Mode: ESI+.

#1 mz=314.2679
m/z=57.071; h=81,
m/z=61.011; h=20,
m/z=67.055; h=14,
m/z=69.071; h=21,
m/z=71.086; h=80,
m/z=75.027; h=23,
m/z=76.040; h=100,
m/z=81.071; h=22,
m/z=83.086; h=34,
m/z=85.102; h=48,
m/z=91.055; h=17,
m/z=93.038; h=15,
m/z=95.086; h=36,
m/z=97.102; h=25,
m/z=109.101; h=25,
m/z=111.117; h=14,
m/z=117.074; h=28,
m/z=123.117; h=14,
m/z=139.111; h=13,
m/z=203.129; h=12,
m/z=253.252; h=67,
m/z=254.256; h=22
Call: Likely N-palmitoylglycine, CCCCCCCCCCCCCCCC(=O)NCC(=O)O or a close isomer (C18H35NO3, [M+H]+). Confidence 0.78. tR 17.6 min. Energy setting: 30.
Ranked candidates for C18H35NO3 [M+H]+: 0.78 N-palmitoylglycine, CCCCCCCCCCCCCCCC(=O)NCC(=O)O | 0.04 N-(2-hydroxyacetyl)hexadecanamide, CCCCCCCCCCCCCCCC(=O)NC(=O)CO | 0.18 not listed
Annotated peaks: 57.071 C4H9+ | 67.055 C5H7+ | 69.071 C5H9+ | 71.086 C5H11+ | 76.040 C2H6NO2+ | 81.071 C6H9+ | 83.086 C6H11+ | 85.102 C6H13+ | 91.055 C7H7+ | 95.086 C7H11+ | 97.102 C7H13+ | 109.101 C8H13+ | 111.117 C8H15+ | 123.117 C9H15+ | 139.111 C9H15O+

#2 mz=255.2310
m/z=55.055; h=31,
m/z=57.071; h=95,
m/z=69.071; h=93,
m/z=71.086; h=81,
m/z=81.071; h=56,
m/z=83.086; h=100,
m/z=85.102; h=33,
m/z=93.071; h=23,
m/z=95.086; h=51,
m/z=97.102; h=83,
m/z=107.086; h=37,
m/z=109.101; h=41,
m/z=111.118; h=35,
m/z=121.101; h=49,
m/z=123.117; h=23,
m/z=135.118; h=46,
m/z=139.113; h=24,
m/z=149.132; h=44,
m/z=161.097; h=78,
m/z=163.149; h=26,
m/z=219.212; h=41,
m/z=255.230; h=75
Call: Precursor loses 2 H2O to 219.212. Low-mass fragments fit 111.118 C8H15+, 109.101 C8H13+, 97.102 C7H13+, 95.086 C7H11+, 85.102 C6H13+, 83.086 C6H11+, 81.071 C6H9+, 71.086 C5H11+. No confident formula. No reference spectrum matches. tR 17.6 min. Energy setting: 30.

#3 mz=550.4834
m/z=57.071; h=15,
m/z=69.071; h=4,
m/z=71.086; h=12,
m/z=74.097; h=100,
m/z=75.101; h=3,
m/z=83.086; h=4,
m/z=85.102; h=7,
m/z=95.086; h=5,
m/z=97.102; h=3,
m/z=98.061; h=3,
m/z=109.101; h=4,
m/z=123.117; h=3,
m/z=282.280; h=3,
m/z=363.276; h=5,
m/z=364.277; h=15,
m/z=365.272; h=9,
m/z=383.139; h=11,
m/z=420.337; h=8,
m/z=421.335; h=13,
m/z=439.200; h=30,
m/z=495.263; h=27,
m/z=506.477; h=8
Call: Low-mass fragments fit 95.086 C7H11+, 85.102 C6H13+, 74.097 C4H12N+, 71.086 C5H11+. No confident formula. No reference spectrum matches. tR 17.8 min. Energy setting: 30.

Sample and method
Sample origin: Homo sapiens
Instrument: Agilent 6545 QTOF
Preparation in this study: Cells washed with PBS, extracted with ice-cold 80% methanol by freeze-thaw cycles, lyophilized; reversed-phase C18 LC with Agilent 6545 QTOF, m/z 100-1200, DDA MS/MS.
Run details: genotype: KDM2B knockdown (shKDM2B); strain: MDA-MB-231; material: breast cancer cells; extract: 80% methanol; chromatography: Reversed phase; Agilent InfityLab Poroshell 120 SB-C18 (100 x 2.1mm, 2.7um)
Data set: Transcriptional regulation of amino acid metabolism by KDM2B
